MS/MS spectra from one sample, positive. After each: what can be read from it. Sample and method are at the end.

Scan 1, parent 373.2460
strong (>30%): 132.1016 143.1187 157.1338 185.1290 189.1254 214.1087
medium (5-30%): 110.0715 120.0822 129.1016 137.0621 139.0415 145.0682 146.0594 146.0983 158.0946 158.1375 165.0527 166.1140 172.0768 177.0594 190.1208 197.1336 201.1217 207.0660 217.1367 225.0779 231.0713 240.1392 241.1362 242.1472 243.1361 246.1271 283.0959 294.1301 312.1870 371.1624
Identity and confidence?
Ranked ion formulas (unconfirmed): C22H33N2O3+ (68% of fragment height). tR 3.8 min.

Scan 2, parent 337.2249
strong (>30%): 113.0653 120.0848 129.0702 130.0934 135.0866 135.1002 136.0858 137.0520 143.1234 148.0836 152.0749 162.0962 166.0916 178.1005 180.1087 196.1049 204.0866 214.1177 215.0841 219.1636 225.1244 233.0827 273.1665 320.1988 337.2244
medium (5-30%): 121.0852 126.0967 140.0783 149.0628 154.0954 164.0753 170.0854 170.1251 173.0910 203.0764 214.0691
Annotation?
Losses from the precursor: NH3 to 320.1988. Small ions: 135.1002 C6H15O3+, 121.0852 C5H13O3+. tR 4.2 min.

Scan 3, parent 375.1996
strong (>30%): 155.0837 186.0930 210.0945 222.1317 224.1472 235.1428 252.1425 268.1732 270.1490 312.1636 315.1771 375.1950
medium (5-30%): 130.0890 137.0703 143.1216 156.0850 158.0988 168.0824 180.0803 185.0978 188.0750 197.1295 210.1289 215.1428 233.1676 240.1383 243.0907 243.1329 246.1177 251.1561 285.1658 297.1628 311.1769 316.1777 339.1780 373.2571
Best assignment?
Losses from the precursor: 2 H2O to 339.1780, C2H4O2 to 315.1771. tR 3.6 min.

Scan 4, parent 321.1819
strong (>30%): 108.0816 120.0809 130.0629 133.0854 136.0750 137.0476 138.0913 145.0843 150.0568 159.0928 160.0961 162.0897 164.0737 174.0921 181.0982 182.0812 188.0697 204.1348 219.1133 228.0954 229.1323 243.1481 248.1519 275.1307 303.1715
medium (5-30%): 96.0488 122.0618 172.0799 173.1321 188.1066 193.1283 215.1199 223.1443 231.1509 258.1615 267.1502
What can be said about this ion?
Losses from the precursor: H2O to 303.1715, 3 H2O to 267.1502. Ranked ion formulas (unconfirmed): C17H25N2O4+ (91% of fragment height). Top candidate: [M+H]+ of C17H24N2O4. Assuming C17H25N2O4+: peaks explained: 303.1715 C17H23N2O3+, 275.1307 C16H19O4+, 267.1502 C17H19N2O+, 243.1481 C15H19N2O+, 231.1509 C14H19N2O+, 229.1323 C14H17N2O+, 223.1443 C12H19N2O2+, 219.1133 C12H15N2O2+, 215.1199 C13H15N2O+, 188.1066 C12H14NO+, 188.0697 C11H10NO2+, 182.0812 C9H12NO3+, 181.0982 C9H13N2O2+, 174.0921 C11H12NO+, 173.1321 C13H17+, 162.0897 C10H12NO+, 160.0961 C7H14NO3+, 159.0928 C10H11N2+, 150.0568 C8H8NO2+, 145.0843 C7H13O3+, 138.0913 C8H12NO+, 136.0750 C8H10NO+, 122.0618 C7H8NO+, 120.0809 C8H10N+, 108.0816 C7H10N+. tR 3.7 min.

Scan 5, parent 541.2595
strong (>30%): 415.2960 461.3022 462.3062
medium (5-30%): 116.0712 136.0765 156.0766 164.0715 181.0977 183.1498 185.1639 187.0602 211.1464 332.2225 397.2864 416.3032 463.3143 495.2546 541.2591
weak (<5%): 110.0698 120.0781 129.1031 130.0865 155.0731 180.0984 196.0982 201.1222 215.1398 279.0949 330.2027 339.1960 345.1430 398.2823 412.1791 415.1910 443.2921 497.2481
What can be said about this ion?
Losses from the precursor: CH2O2 to 495.2546. Small ions: 116.0712 C5H10NO2+. tR 3.7 min.

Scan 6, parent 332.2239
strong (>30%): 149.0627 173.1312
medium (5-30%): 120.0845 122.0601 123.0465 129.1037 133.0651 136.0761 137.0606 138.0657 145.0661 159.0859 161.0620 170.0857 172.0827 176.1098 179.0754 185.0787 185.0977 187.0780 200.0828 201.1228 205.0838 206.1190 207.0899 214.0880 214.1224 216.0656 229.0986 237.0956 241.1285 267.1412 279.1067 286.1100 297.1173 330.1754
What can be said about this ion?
Ion formula probably C20H30NO3+. This scan alone may not settle the call. Some main peaks are unassigned, so the spectrum may be mixed. tR 3.5 min.

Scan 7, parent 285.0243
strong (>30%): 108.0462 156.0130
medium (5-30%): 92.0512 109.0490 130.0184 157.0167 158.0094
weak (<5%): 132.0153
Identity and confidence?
Likely Sulfachloropyridazine, Nc1ccc(S(=O)(=O)Nc2ccc(Cl)nn2)cc1 (C10H9ClN4O2S, [M+H]+). tR 3.6 min.

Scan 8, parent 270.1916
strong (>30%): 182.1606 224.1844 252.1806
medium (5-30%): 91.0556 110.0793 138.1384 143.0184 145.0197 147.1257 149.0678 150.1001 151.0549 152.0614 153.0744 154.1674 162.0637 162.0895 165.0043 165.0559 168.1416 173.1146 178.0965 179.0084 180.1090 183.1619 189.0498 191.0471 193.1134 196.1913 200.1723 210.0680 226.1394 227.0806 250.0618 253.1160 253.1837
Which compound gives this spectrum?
Losses from the precursor: H2O to 252.1806, CH2O2 to 224.1844. Small ions: 147.1257 C5H15N4O+. tR 4.0 min.

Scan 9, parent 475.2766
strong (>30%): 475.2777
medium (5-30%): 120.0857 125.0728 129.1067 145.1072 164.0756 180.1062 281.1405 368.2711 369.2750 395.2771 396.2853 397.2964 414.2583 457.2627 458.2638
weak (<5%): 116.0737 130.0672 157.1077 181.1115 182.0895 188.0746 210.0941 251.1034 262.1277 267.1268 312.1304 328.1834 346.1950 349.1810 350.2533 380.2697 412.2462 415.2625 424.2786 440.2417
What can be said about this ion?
Losses from the precursor: H2O to 457.2627, H2O + NH3 to 440.2417. Small ions: 125.0728 C6H9N2O+. tR 4.2 min.

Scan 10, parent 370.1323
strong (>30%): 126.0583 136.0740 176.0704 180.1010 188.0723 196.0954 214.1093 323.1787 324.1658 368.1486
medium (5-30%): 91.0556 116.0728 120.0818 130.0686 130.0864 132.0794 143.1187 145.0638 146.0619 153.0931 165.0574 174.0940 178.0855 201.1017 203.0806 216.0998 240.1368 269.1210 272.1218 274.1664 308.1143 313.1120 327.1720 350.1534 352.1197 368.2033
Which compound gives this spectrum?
Losses from the precursor: H2O to 352.1197. Ranked ion formulas (unconfirmed): C19H21N3O3P+ (69% of fragment height). Top candidate: [M+H]+ of C19H20N3O3P. Assuming C19H21N3O3P+: fragments: 132.0794 C9H10N+, 120.0818 C8H10N+, 91.0556 C7H7+. tR 3.9 min.

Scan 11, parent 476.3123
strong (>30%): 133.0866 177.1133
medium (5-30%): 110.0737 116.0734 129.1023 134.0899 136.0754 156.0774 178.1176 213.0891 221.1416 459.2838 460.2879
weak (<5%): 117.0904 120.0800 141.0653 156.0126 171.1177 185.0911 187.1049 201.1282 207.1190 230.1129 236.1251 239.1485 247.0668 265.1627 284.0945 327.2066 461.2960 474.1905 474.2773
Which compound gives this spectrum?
Tentatively decaethylene glycol, OCCOCCOCCOCCOCCOCCOCCOCCOCCOCCO (C20H42O11, [M+NH4]+). This scan alone may not settle the call. Estimated probability 0.56. tR 3.6 min.
Candidates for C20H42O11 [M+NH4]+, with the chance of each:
- decaethylene glycol, OCCOCCOCCOCCOCCOCCOCCOCCOCCOCCO: 0.56
- something else: 0.44
Assigned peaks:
- 117.0904: C6H13O2+
- 133.0866: C6H13O3+
- 156.0126: C2H6NO7+
- 171.1177: C13H15+
- 177.1133: C8H17O4+
- 201.1282: C14H17O+
- 207.1190: C16H15+
- 213.0891: C14H13O2+
- 239.1485: C10H23O6+
- 247.0668: C6H15O10+
- 459.2838: C20H43O11+ (loss of NH3)

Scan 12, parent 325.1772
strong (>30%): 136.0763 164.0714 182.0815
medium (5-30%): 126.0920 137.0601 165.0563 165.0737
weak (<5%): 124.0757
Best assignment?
Ranked ion formulas (unconfirmed): C16H25N2O5+ (87% of fragment height). tR 3.8 min.

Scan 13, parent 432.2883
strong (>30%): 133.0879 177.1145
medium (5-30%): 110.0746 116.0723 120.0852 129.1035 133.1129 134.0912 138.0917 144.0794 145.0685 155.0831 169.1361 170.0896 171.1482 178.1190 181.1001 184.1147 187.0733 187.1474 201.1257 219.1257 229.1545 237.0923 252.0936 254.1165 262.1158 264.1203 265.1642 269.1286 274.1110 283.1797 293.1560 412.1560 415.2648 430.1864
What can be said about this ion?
Losses from the precursor: NH3 to 415.2648. Small ions: 116.0723 C5H10NO2+. tR 3.4 min.

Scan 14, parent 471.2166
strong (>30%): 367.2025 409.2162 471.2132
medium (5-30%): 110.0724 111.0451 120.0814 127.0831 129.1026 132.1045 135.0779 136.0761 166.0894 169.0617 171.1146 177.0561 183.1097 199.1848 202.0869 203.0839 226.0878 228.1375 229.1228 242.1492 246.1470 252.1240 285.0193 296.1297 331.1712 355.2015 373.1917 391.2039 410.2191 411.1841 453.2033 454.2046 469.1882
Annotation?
Losses from the precursor: H2O to 453.2033. Ranked ion formulas (unconfirmed): C22H35N2O7S+ (91% of fragment height). tR 3.7 min.

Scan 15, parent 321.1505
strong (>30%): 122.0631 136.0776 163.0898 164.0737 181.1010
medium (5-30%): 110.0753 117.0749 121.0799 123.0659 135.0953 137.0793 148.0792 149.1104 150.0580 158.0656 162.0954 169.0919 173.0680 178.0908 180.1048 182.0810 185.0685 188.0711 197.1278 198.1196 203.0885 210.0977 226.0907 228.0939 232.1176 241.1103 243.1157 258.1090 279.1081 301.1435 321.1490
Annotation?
Ion formula probably C21H21O3+. May be an in-source fragment. Some main peaks are unassigned, so the spectrum may be mixed. tR 3.5 min.

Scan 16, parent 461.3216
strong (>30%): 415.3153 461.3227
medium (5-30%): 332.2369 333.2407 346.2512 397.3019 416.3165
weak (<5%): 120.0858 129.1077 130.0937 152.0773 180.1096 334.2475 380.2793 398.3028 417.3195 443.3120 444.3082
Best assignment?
Losses from the precursor: CH2O2 to 415.3153. Ranked ion formulas (unconfirmed): C23H45N2O7+ (80% of fragment height). Top candidate: [M+H]+ of C23H44N2O7. Assuming C23H45N2O7+: fragments: 443.3120 C23H43N2O6+, 415.3153 C22H43N2O5+, 397.3019 C22H41N2O4+, 380.2793 C22H38NO4+. tR 4.1 min.

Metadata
Organism: Homo sapiens
Mass spectrometer: maXis
Study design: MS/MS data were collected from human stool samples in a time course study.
Material: stool
Method: maXis instrument, MS/MS
Data set: Human Stool Study from Human Stool
Keywords: Human, Time Course, Stool
Repository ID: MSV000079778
